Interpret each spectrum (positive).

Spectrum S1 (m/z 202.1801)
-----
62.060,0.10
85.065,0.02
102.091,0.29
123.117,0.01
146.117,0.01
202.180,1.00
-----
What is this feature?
[M+H]+ of C11H23NO2, probably 4-Hydroxy-1-(2-hydroxyethyl)-2,2,6,6-tetramethylpiperidine, CC1(C)CC(O)CC(C)(C)N1CCO. Likely class: Piperidines. Eluted at 23 s.
Peaks:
- 202.180: C11H24NO2+ (precursor)
- 146.117: C7H16NO2+ (loss of C4H8)
- 123.117: C9H15+ (loss of C2H9NO2)
- 102.091: C5H12NO+
- 85.065: C5H9O+
- 62.060: C2H8NO+
Structure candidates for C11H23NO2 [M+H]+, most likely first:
- 4-Hydroxy-1-(2-hydroxyethyl)-2,2,6,6-tetramethylpiperidine, CC1(C)CC(O)CC(C)(C)N1CCO (78%)
- 1-(2-hydroxyethyl)-2,2,5,6-tetramethylpiperidin-4-ol, CC1C(O)CC(C)(C)N(CCO)C1C (4%)
- 1-(2-hydroxyethyl)-2,2,5,5-tetramethylpiperidin-4-ol, CC1(C)CN(CCO)C(C)(C)CC1O (4%)
- something else (14%)

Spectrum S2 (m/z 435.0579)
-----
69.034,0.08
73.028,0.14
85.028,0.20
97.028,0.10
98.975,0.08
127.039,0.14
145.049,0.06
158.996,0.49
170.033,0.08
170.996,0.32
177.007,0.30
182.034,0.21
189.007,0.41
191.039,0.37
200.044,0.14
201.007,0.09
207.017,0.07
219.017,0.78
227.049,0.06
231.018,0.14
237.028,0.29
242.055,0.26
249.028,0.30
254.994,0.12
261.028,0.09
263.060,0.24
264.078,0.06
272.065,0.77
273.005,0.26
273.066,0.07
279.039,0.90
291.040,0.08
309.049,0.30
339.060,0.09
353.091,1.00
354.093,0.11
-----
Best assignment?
Likely metal adduct ion. Eluted at 19 s.

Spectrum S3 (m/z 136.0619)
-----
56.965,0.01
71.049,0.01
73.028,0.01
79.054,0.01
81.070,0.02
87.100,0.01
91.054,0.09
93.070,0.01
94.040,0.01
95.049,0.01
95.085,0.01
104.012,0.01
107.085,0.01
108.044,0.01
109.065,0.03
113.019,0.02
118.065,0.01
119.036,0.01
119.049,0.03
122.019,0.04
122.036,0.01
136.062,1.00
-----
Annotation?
Tentative composition C5H6N5+. Eluted at 20 s.

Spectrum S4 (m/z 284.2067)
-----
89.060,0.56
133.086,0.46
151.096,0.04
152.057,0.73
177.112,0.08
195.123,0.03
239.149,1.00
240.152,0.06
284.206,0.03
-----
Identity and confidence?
Tentative composition C12H30NO6+. Eluted at 21 s.
Peaks:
- 284.206: C12H30NO6+ (precursor)
- 239.149: C10H23O6+ (loss of C2H7N)
- 151.096: C6H15O4+
- 133.086: C6H13O3+
- 89.060: C4H9O2+
Structure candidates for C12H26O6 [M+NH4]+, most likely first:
- 3,6,9,12,15-Pentaoxaheptadecan-1-ol, CCOCCOCCOCCOCCOCCO (26%)
- something else (74%)

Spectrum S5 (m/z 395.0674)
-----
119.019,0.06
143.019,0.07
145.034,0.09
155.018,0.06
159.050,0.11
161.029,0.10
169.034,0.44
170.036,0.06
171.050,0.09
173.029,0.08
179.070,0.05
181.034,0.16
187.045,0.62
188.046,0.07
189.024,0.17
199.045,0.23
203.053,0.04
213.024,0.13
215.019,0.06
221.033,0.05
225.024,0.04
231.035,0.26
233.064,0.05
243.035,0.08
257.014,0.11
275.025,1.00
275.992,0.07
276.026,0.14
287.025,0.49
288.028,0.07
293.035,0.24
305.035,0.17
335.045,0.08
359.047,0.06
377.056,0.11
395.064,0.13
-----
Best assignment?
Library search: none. Formula candidates: C18H16N2NaO5S+ (100% of fragment height). Neutral losses: H2O to 377.056. Eluted at 21 s.

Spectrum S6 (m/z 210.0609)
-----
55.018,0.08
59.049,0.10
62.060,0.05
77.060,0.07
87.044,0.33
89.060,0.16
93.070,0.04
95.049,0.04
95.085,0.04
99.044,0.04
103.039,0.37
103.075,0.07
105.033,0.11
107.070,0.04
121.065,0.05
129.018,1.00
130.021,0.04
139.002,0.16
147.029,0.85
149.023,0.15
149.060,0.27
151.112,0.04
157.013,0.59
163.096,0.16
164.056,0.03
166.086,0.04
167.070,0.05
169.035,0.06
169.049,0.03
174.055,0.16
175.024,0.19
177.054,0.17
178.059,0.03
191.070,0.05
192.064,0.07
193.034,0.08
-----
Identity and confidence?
Tentatively Citric acid, O=C(O)CC(O)(CC(=O)O)C(=O)O or a related isomer (C6H8O7, [M+NH4]+). Eluted at 23 s.
Peaks:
- 193.034: C6H9O7+ (loss of NH3)
- 175.024: C6H7O6+ (loss of H2O + NH3)
- 157.013: C6H5O5+ (loss of 2 H2O + NH3)
- 147.029: C5H7O5+ (loss of CH5NO2)
- 129.018: C5H5O4+ (loss of CH7NO3)
- 103.075: C5H11O2+
- 103.039: C4H7O3+
- 99.044: C5H7O2+
- 89.060: C4H9O2+
- 87.044: C4H7O2+
- 77.060: C3H9O2+
- 59.049: C3H7O+
- 55.018: C3H3O+
Structure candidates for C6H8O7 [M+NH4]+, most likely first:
- Citric acid, O=C(O)CC(O)(CC(=O)O)C(=O)O (26%)
- something else (74%)

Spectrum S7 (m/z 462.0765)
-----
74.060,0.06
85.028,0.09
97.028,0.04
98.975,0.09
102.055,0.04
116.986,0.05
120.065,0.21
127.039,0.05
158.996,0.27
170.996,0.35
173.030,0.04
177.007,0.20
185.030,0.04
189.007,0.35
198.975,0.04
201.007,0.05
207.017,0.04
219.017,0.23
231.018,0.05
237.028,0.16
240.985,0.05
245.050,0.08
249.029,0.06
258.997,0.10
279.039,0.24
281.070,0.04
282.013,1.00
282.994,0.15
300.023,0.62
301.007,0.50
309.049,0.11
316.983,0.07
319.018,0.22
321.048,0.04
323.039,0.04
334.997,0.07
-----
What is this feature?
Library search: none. No confident formula. Neutral losses: C6H10O5 to 300.023, C6H12O6 to 282.013. Low-mass fragments fit 120.065 C4H10NO3+, 85.028 C4H5O2+, 74.060 C3H8NO+. Eluted at 20 s.

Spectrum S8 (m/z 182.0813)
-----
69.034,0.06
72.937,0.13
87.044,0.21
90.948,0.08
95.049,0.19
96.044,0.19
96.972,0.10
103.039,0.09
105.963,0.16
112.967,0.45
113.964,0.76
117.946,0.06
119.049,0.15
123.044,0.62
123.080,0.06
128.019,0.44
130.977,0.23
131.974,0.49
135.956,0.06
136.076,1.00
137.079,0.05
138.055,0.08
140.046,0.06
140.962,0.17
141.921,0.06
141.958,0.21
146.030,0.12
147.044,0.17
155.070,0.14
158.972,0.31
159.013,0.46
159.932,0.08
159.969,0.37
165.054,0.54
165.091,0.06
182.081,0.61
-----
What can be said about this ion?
[M+H]+ of C9H11NO3, probably Tyrosine, NC(Cc1ccc(O)cc1)C(=O)O. Much of the strong signal is not assigned to this ion. Eluted at 20 s.

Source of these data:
Source given for the study: built environment
MS platform: Q Exactive
Sample: surface location: floor_addIfOfficeOrLab; material: metal surface swab; extract: 50% ethanol; setting: teaching building; method: C18 positive ESI Q Exactive Plus
Study: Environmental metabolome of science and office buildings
